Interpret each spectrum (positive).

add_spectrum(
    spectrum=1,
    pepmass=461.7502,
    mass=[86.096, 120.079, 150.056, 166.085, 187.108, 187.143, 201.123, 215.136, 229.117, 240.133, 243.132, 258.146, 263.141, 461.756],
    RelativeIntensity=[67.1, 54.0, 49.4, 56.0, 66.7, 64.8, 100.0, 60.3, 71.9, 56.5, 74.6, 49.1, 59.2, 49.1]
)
By mass alone: 120.079 C8H10N+, 86.096 C5H12N+. Formula: undetermined. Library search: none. It comes off at 3.2 min.

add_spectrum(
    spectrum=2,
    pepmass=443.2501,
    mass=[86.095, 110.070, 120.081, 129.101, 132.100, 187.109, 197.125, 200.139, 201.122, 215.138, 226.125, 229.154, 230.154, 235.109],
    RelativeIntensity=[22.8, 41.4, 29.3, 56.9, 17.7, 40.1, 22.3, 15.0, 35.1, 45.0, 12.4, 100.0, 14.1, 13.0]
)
By mass alone: 120.081 C8H10N+, 110.070 C5H8N3+, 86.095 C5H12N+. Formula: undetermined. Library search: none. It comes off at 3.2 min.

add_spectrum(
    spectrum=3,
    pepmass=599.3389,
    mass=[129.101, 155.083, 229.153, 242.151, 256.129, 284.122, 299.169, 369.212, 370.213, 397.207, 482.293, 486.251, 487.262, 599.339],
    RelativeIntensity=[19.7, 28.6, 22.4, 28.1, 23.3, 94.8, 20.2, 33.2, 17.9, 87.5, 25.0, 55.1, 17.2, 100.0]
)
C27H47N6O9+; most likely C27H46N6O9 as [M+H]+. No structure assigned. Confidence 0.77. It comes off at 3.3 min.
Assigned peaks: 129.101 C6H13N2O+; 229.153 C11H21N2O3+; 256.129 C11H18N3O4+; 284.122 C12H18N3O5+; 397.207 C18H29N4O6+; 482.293 C23H40N5O6+; 486.251 C21H36N5O8+; 599.339 precursor

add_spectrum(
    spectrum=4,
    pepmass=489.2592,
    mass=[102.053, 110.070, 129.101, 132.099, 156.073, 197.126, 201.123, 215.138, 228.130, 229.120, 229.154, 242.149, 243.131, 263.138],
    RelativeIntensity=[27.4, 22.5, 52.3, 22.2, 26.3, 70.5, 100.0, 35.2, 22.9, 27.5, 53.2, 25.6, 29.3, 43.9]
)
By mass alone: 110.070 C5H8N3+, 102.053 C4H8NO2+. Formula: undetermined. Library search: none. It comes off at 3.3 min.

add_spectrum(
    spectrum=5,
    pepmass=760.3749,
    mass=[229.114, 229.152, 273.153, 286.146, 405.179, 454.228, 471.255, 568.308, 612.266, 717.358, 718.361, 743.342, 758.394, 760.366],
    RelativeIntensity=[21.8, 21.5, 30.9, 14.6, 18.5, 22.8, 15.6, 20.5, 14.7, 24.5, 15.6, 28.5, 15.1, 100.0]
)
Mass differences fit NH3 to 743.342, C2H2O to 718.361. Formula: undetermined. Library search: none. It comes off at 3.3 min.

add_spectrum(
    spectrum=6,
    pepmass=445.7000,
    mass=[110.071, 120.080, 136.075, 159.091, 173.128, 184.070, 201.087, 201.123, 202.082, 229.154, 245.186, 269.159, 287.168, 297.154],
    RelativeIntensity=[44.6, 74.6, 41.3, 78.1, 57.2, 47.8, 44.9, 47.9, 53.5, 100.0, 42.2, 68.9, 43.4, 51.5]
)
By mass alone: 159.091 C10H11N2+, 120.080 C8H10N+. Formula: undetermined. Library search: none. It comes off at 3.3 min.

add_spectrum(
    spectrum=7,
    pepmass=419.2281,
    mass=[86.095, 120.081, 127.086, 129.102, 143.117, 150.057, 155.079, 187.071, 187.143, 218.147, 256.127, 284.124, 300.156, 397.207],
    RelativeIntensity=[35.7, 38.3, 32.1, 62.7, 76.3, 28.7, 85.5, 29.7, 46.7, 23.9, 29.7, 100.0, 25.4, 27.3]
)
By mass alone: 129.102 C6H13N2O+, 86.095 C5H12N+. Formula: undetermined. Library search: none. It comes off at 3.3 min.

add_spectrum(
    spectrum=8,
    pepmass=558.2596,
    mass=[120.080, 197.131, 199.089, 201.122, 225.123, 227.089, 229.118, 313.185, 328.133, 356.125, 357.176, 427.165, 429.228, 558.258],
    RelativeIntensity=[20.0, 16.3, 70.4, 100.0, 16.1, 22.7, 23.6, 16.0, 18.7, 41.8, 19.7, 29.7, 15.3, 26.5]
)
By mass alone: 120.080 C8H10N+. Formula: undetermined. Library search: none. It comes off at 3.3 min.

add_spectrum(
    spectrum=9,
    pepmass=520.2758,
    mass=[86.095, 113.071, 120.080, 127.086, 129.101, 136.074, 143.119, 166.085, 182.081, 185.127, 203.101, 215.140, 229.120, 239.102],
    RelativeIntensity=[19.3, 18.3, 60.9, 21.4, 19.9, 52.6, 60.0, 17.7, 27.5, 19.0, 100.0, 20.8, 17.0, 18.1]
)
Tentative composition C25H38N5O7+. This scan alone may not settle the call. Confidence 0.65. It comes off at 3.3 min.
Assigned peaks: 86.095 C5H12N+; 113.071 C5H9N2O+; 120.080 C8H10N+; 127.086 C6H11N2O+; 129.101 C6H13N2O+; 136.074 C8H10NO+; 166.085 C9H12NO2+; 185.127 C9H17N2O2+; 203.101 C8H15N2O4+; 215.140 C13H17N3+•; 239.102 C11H15N2O4+

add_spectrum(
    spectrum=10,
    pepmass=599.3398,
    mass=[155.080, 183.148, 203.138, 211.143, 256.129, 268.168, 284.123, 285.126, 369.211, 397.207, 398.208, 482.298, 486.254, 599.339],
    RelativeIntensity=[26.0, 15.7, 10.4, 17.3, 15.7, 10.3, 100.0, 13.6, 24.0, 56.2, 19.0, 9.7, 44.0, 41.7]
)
C27H47N6O9+; most likely C27H46N6O9 as [M+H]+. No structure assigned. Confidence 0.80. It comes off at 3.4 min.
Assigned peaks: 155.080 C7H11N2O2+; 183.148 C10H19N2O+; 203.138 C9H19N2O3+; 211.143 C11H19N2O2+; 268.168 C18H22NO+; 284.123 C12H18N3O5+; 397.207 C18H29N4O6+; 599.339 precursor

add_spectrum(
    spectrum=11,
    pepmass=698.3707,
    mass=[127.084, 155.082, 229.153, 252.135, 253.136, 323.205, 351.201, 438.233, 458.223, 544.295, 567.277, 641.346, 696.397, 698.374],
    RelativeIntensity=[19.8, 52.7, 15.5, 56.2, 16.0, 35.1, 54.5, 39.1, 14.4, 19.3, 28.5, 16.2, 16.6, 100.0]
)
Formula: undetermined. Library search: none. It comes off at 3.4 min.

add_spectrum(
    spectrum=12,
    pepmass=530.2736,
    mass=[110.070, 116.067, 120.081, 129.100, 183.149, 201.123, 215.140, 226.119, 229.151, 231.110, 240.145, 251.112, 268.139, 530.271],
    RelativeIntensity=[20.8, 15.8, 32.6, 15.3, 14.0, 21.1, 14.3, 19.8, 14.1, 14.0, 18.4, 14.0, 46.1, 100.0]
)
By mass alone: 120.081 C8H10N+. Formula: undetermined. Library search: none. It comes off at 3.4 min.

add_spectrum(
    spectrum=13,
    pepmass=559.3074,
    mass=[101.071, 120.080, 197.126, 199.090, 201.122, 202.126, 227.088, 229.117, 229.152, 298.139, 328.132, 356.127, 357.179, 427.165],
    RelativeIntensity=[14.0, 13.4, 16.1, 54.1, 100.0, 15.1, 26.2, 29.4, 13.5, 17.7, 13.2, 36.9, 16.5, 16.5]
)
Tentative composition C24H43N6O9+. This scan alone may not settle the call. Confidence 0.73. It comes off at 3.4 min.
Assigned peaks: 101.071 C4H9N2O+; 120.080 C8H10N+; 197.126 C10H17N2O2+; 201.122 C9H17N2O3+; 227.088 C7H11N6O3+; 229.152 C11H21N2O3+; 427.165 C17H25N5O8+•

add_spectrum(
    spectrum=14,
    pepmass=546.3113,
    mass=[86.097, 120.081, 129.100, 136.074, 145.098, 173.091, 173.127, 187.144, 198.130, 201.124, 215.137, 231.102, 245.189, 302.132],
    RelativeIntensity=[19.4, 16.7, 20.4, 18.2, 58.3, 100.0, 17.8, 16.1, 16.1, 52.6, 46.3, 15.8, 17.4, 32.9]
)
Tentative composition C24H44N5O9+. Confidence 0.65. It comes off at 3.4 min.
Assigned peaks: 120.081 C8H10N+; 136.074 C8H10NO+; 173.091 C7H13N2O3+; 173.127 C8H17N2O2+; 187.144 C9H19N2O2+; 201.124 C12H15N3+•; 215.137 C10H19N2O3+; 231.102 C17H13N+•; 245.189 C17H25O+; 302.132 C12H20N3O6+

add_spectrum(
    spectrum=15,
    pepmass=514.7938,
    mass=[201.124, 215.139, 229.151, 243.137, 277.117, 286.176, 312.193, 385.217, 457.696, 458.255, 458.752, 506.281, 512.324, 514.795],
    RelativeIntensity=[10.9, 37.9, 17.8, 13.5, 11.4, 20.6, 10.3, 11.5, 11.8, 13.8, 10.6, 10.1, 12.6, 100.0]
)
Formula: undetermined. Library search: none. It comes off at 3.4 min.

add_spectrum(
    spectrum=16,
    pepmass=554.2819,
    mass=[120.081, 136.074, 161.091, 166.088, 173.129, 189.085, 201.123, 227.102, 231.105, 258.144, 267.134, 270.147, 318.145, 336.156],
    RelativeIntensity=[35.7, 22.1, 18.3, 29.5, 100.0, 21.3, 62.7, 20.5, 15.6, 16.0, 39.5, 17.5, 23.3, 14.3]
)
C25H40N5O9+; most likely C25H39N5O9 as [M+H]+. No structure assigned. Confidence 0.78. It comes off at 3.4 min.
Assigned peaks: 120.081 C8H10N+; 136.074 C8H10NO+; 161.091 C6H13N2O3+; 189.085 C7H13N2O4+; 201.123 C9H17N2O3+; 227.102 C10H15N2O4+; 258.144 C11H20N3O4+; 267.134 C13H19N2O4+; 270.147 C17H20NO2+; 336.156 C18H24O6+•

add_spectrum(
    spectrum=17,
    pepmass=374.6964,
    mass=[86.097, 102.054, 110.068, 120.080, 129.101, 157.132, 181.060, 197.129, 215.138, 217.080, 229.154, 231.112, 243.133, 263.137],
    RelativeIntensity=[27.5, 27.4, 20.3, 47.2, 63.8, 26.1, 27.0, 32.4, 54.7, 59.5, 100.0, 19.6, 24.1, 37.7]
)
By mass alone: 120.080 C8H10N+, 102.054 C4H8NO2+, 86.097 C5H12N+. Formula: undetermined. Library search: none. It comes off at 3.4 min.

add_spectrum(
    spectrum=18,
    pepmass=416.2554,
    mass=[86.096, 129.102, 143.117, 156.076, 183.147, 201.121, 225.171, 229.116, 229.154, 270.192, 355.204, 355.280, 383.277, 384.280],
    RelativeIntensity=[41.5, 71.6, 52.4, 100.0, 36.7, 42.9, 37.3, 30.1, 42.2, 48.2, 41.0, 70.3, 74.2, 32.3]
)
By mass alone: 143.117 C7H15N2O+, 129.102 C6H13N2O+, 86.096 C5H12N+. Formula: undetermined. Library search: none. It comes off at 3.5 min.

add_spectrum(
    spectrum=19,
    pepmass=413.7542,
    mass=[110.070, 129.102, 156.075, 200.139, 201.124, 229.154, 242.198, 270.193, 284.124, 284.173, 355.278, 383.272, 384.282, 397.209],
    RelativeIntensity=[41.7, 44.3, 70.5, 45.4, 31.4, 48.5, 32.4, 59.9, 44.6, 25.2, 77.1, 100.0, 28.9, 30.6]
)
By mass alone: 129.102 C6H13N2O+, 110.070 C5H8N3+. Formula: undetermined. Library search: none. It comes off at 3.5 min.

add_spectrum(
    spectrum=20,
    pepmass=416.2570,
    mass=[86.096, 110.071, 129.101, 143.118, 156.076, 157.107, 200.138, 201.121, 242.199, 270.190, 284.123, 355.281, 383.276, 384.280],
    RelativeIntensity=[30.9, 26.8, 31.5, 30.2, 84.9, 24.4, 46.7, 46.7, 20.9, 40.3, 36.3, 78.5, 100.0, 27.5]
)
By mass alone: 157.107 C6H13N4O+, 143.118 C7H15N2O+, 86.096 C5H12N+. Formula: undetermined. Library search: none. It comes off at 3.5 min.

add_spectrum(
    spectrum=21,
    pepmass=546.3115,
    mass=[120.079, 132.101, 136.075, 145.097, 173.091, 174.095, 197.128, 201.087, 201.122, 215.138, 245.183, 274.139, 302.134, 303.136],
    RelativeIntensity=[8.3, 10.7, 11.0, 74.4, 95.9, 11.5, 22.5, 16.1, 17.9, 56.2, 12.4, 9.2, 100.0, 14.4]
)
Tentative composition C24H44N5O9+. Confidence 0.65. It comes off at 3.5 min.
Assigned peaks: 120.079 C8H10N+; 132.101 C6H14NO2+; 136.075 C8H10NO+; 145.097 C6H13N2O2+; 173.091 C7H13N2O3+; 197.128 C10H17N2O2+; 201.087 C8H13N2O4+; 201.122 C9H17N2O3+; 215.138 C10H19N2O3+; 274.139 C11H20N3O5+; 302.134 C12H20N3O6+

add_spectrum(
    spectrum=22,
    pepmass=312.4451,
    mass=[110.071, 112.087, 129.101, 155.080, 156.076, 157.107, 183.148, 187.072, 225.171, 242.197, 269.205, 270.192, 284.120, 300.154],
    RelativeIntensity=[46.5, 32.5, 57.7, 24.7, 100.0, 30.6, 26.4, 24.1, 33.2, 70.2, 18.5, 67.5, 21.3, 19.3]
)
Formula: undetermined. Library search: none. It comes off at 3.5 min.

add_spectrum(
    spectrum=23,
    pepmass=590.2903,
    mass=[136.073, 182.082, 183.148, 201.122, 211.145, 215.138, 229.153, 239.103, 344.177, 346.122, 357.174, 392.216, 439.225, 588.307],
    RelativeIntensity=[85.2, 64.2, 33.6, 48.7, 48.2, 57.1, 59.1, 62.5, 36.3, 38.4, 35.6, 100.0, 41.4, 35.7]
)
Formula: undetermined. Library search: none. It comes off at 3.5 min.

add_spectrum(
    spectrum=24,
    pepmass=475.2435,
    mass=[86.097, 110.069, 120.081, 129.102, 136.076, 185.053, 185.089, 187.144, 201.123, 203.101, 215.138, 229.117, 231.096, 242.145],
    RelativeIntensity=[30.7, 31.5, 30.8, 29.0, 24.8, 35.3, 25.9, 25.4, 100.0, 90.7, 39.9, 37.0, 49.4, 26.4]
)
By mass alone: 136.076 C8H10NO+, 129.102 C6H13N2O+, 120.081 C8H10N+, 86.097 C5H12N+. Formula: undetermined. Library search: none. It comes off at 3.5 min.

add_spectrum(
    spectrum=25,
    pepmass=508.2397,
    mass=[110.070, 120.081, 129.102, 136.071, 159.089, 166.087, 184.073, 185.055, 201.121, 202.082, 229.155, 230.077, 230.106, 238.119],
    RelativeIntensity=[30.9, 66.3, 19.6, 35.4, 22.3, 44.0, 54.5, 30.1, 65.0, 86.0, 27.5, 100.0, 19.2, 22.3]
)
By mass alone: 129.102 C6H13N2O+, 120.081 C8H10N+, 110.070 C5H8N3+. Formula: undetermined. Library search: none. It comes off at 3.5 min.

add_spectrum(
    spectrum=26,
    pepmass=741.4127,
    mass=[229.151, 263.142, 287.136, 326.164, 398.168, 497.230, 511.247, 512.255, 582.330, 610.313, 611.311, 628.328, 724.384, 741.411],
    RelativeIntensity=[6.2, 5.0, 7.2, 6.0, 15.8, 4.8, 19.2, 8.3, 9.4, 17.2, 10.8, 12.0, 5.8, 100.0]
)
Mass differences fit NH3 to 724.384. Formula: undetermined. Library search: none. It comes off at 3.5 min.

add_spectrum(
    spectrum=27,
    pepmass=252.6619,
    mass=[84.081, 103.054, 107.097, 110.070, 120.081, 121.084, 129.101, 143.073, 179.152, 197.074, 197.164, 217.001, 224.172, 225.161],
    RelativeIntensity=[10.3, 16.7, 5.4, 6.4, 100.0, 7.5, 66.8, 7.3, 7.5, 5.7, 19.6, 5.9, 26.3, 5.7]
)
Formula: undetermined. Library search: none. It comes off at 3.5 min.

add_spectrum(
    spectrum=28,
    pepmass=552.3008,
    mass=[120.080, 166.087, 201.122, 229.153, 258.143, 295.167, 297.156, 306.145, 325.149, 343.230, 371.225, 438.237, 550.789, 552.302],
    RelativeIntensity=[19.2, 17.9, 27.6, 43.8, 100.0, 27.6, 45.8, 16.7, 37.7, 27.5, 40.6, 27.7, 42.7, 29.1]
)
Tentative composition C26H42N5O8+. Confidence 0.61. It comes off at 3.6 min.
Assigned peaks: 120.080 C8H10N+; 201.122 C9H17N2O3+; 229.153 C11H21N2O3+; 258.143 C11H20N3O4+; 295.167 C20H23O2+; 325.149 C14H21N4O5+; 343.230 C16H31N4O4+; 438.237 C25H32N3O4+; 552.302 precursor
Possible structures for C26H41N5O8 [M+H]+ (probability): CCC(C)C(N)C(=O)NC(C)C(=O)NC(CO)C(=O)NC(C(=O)NC(Cc1ccc(O)cc1)C(=O)O)C(C)C, p=14%; none of these, p=86%

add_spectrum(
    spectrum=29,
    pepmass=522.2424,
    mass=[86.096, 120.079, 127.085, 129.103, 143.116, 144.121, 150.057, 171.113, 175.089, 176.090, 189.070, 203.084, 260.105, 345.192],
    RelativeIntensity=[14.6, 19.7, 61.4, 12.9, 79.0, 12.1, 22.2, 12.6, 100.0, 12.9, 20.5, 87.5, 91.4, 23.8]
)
Tentative composition C21H40N5O6S2+. Confidence 0.69. It comes off at 3.6 min.
Assigned peaks: 86.096 C5H12N+; 127.085 C6H11N2O+; 143.116 C7H15N2O+; 150.057 C5H12NO2S+; 171.113 C8H15N2O2+; 175.089 C7H15N2OS+; 189.070 C15H9+

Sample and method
Sample origin: Homo sapiens
Acquired on: maXis
Preparation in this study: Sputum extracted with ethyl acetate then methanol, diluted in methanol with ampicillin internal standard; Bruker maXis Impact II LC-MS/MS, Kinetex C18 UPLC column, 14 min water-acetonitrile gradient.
Method: Bruker maXis Impact II, C18 reversed-phase LC-MS/MS
Extract: ethyl acetate and methanol
Material: sputum
Clinical group: cystic fibrosis
Title: Longitudinal CF Sputum Samples
Accession: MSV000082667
